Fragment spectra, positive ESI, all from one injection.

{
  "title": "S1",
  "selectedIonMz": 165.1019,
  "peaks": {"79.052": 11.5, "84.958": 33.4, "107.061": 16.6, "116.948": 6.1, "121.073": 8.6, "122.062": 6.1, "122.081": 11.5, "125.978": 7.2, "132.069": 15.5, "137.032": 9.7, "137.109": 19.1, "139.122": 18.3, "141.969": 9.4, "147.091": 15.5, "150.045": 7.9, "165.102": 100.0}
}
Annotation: Best ion formula, uncertain: C9H13N2O+. RT 664 s.

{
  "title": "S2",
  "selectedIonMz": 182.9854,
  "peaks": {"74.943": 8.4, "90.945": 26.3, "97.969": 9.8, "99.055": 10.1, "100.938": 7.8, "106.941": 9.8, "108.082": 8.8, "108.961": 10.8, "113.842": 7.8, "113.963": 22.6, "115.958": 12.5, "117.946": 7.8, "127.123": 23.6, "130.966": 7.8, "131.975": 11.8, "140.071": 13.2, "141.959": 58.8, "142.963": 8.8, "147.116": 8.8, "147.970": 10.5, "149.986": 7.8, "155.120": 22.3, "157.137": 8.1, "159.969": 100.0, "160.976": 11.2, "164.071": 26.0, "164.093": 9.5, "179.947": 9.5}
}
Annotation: Reads as inorganic or metal-containing ion. A better scan would help confirm this. RT 665 s.

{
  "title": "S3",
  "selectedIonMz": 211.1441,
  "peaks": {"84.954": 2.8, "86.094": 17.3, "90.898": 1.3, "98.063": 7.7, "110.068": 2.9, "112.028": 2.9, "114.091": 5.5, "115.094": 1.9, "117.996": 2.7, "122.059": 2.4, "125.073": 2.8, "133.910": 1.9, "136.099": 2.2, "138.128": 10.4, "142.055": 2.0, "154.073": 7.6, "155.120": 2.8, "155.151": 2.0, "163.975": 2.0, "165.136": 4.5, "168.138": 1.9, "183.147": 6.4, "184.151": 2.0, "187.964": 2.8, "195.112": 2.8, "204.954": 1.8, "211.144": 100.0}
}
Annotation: Ion formula C11H19N2O2+; adduct and structure open. RT 667 s.

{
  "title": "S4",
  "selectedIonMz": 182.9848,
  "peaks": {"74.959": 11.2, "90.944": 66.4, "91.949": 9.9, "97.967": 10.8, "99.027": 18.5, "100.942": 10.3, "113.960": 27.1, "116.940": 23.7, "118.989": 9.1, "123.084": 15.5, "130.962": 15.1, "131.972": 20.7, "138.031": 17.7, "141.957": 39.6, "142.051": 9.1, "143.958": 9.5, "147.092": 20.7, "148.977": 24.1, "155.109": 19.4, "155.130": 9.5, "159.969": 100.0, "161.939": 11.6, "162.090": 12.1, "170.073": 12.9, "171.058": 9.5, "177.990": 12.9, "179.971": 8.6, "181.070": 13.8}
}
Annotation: Reads as inorganic or metal-containing ion. A better scan would help confirm this. RT 670 s.

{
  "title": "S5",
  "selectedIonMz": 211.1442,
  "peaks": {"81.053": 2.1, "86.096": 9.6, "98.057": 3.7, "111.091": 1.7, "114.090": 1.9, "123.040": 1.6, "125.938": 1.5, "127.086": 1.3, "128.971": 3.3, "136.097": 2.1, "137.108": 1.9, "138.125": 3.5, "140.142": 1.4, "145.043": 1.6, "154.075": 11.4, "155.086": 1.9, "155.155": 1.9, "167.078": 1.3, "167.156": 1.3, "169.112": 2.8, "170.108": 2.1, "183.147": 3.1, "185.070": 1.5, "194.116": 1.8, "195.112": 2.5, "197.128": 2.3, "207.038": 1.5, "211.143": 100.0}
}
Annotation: Best ion formula, uncertain: C11H19N2O2+. RT 673 s.

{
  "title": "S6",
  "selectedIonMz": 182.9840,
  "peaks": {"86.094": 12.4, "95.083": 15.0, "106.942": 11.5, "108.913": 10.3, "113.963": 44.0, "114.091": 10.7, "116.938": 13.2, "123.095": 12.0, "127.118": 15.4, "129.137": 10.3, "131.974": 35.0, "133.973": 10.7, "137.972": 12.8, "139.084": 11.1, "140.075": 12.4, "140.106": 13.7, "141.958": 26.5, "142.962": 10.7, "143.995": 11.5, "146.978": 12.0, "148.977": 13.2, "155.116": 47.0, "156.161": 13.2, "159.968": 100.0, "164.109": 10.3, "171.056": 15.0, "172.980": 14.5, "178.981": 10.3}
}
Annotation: Reads as inorganic or metal-containing ion. A better scan would help confirm this. RT 675 s.

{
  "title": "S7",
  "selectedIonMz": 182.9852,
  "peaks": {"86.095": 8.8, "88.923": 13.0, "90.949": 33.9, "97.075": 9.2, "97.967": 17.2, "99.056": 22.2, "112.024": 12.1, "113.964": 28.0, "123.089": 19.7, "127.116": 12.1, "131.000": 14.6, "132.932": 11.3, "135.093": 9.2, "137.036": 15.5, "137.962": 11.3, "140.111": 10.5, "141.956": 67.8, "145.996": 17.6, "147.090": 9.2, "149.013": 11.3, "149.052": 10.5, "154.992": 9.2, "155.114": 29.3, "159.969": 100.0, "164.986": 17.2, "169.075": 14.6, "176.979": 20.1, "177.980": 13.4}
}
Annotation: Reads as inorganic or metal-containing ion. A better scan would help confirm this. RT 677 s.

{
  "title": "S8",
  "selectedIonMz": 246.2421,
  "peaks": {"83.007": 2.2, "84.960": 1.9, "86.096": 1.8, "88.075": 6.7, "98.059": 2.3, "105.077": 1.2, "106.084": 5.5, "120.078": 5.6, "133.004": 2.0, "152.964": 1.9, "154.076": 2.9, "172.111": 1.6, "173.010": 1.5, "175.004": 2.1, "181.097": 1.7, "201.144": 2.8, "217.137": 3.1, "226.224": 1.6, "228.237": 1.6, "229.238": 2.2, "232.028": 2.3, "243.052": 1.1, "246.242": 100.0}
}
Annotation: Best ion formula, uncertain: C14H32NO2+. RT 682 s.

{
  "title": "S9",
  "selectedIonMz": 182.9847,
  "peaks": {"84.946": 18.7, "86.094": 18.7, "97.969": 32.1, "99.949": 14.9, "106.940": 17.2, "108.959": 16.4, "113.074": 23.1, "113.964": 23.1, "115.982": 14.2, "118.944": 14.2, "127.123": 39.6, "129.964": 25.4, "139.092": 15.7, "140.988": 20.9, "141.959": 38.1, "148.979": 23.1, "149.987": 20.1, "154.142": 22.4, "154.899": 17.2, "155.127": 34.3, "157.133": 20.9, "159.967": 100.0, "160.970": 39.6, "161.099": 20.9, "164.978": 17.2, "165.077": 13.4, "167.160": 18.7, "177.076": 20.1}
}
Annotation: Reads as inorganic or metal-containing ion. A better scan would help confirm this. RT 683 s.

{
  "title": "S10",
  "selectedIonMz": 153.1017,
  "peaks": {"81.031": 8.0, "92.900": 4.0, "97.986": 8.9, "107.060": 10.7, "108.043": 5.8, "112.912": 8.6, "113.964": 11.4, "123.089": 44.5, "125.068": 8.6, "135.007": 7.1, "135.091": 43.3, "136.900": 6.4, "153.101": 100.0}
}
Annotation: Ion C8H13N2O+, likely [M+H]+ of C8H12N2O; structure open. A better scan would help confirm this. RT 684 s.
Peak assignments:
- 107.060: C6H7N2+ (C2H6O lost)
- 108.043: C6H6NO+ (C2H7N lost)
- 123.089: C7H11N2+ (CH2O lost)
- 135.091: C8H11N2+ (H2O lost)
- 153.101: C8H13N2O+ precursor
Structure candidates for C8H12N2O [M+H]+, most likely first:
- 2-(3,6-dimethylpyrazin-2-yl)ethanol, Cc1cnc(C)c(CCO)n1, p=30%
- 2-(5,6-dimethylpyrazin-2-yl)ethanol, Cc1ncc(CCO)nc1C, p=6%
- Cc1cnc(CCO)c(C)n1 (in silico), p=5%
- not listed, p=59%

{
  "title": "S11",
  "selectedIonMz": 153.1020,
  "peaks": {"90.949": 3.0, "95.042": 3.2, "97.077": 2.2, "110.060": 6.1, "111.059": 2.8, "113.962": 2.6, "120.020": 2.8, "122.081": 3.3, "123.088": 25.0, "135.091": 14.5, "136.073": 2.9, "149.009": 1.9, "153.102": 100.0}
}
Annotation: Ion formula C8H13N2O+; adduct and structure open. A better scan would help confirm this. RT 684 s.

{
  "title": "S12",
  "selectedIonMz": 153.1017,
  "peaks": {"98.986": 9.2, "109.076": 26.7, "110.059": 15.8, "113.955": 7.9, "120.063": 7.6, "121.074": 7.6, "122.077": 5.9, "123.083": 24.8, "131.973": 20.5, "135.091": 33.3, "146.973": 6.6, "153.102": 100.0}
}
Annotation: Ion C8H13N2O+, likely [M+H]+ of C8H12N2O; structure open. RT 686 s.
Peak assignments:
- 109.076: C6H9N2+ (C2H4O lost)
- 110.059: C6H8NO+ (C2H5N lost)
- 121.074: C7H9N2+ (CH4O lost)
- 135.091: C8H11N2+ (H2O lost)
- 153.102: C8H13N2O+ precursor
Structure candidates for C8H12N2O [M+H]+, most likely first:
- Cc1cncc(CCCO)n1 (in silico), p=6%
- 3-methyl-5,6,7,8-tetrahydroimidazo[1,2-a]pyridin-7-ol, Cc1cnc2n1CCC(O)C2, p=5%
- Cc1cnc2n1CCCC2O (in silico), p=3%
- not listed, p=86%

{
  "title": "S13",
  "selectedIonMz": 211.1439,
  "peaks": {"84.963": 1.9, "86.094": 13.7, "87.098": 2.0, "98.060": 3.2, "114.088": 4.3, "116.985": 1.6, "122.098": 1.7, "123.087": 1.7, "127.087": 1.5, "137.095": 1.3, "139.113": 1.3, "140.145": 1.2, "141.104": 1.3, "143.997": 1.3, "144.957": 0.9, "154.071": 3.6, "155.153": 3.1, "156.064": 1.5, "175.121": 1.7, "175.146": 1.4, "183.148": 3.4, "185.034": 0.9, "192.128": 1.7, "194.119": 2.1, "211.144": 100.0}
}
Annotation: Ion formula C11H19N2O2+; adduct and structure open. RT 687 s.

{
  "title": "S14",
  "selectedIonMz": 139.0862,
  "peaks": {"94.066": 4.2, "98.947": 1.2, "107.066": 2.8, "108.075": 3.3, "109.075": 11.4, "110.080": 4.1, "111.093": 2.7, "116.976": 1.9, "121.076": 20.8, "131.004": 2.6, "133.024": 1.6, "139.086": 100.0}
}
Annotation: Ion C7H11N2O+, likely [M+H]+ of C7H10N2O; structure open. A better scan would help confirm this. RT 691 s.
Peak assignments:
- 94.066: C6H8N+ (CH3NO lost)
- 109.075: C6H9N2+ (CH2O lost)
- 121.076: C7H9N2+ (H2O lost)
- 139.086: C7H11N2O+ precursor
Structure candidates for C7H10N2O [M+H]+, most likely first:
- 2-(3-methylpyrazin-2-yl)ethanol, Cc1nccnc1CCO, p=27%
- 2-(6-methylpyrazin-2-yl)ethanol, Cc1cncc(CCO)n1, p=19%
- 2-(5-methylpyrazin-2-yl)ethanol, Cc1cnc(CCO)cn1, p=4%
- 3-(2-methyl-1H-imidazol-5-yl)prop-2-en-1-ol, Cc1ncc(C=CCO)[nH]1, p=3%
- not listed, p=47%

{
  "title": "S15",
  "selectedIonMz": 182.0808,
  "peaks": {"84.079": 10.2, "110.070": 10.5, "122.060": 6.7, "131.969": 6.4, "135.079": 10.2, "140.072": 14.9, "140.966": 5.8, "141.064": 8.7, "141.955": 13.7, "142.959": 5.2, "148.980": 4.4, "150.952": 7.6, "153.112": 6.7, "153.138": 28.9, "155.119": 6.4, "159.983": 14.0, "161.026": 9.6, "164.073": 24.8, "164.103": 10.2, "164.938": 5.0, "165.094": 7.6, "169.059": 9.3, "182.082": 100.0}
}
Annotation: Losses from the precursor: C2H4O2 to 122.060. Low-mass fragments fit 84.079 C5H10N+. Formula: undetermined. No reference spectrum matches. RT 693 s.

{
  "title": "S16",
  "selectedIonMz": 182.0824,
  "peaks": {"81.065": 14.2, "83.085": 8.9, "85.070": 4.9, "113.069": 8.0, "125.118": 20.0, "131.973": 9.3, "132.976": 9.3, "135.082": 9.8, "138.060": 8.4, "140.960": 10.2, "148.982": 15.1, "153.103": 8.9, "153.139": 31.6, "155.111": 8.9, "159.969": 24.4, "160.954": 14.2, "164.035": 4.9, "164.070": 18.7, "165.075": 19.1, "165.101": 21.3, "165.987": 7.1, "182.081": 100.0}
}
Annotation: Best ion formula, uncertain: C9H12NO3+. A better scan would help confirm this. RT 695 s.

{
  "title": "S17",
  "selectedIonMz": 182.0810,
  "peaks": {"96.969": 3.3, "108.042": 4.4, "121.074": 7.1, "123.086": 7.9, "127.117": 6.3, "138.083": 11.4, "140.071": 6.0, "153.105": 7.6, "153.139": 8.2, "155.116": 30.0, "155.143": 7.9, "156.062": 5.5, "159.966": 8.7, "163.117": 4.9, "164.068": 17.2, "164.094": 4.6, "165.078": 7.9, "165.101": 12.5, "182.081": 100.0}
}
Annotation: Ion formula C9H12NO3+; adduct and structure open. A better scan would help confirm this. RT 698 s.

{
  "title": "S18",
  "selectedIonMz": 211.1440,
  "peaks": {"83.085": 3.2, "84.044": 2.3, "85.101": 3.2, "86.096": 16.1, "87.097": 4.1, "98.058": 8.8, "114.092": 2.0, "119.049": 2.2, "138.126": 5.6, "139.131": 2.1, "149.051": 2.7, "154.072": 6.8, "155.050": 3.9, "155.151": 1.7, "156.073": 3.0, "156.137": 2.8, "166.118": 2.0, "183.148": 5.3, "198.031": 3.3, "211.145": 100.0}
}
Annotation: [M+H]+ of C11H18N2O2; a weak lead is Cyclo(proline-leucine), CC(C)CC1NC(=O)C2CCCN2C1=O or something close to it. Likely class: Carboxylic acids and derivatives. RT 701 s.
Peak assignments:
- 83.085: C6H11+ (C5H8N2O2 lost)
- 84.044: C4H6NO+ (C7H13NO lost)
- 85.101: C6H13+ (C5H6N2O2 lost)
- 86.096: C5H12N+ (C6H7NO2 lost)
- 98.058: C5H8NO+ (C6H11NO lost)
- 119.049: C8H7O+ (C3H12N2O lost)
- 138.126: C9H16N+ (C2H3NO2 lost)
- 156.137: C9H18NO+ (C2HNO lost)
- 183.148: C10H19N2O+ (CO lost)
- 211.145: C11H19N2O2+ precursor
Structure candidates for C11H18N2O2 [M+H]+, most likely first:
- Cyclo(proline-leucine), CC(C)CC1NC(=O)C2CCCN2C1=O, p=43%
- CCCCC1NC(=O)C2CCCN2C1=O, p=9%
- not listed, p=48%

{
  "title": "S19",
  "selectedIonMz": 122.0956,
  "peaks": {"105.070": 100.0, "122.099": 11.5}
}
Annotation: Ion formula C8H12N+; adduct and structure open. A better scan would help confirm this. RT 704 s.
Peak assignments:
- 105.070: C8H9+ (NH3 lost)

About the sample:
Species named by the depositors: Escherichia coli
Acquired on: maXis 4G
Medium: tryptic soy broth
Extract: solid-phase extraction, methanol eluate
Material: culture supernatant
Data set: AMG Bloom Attack
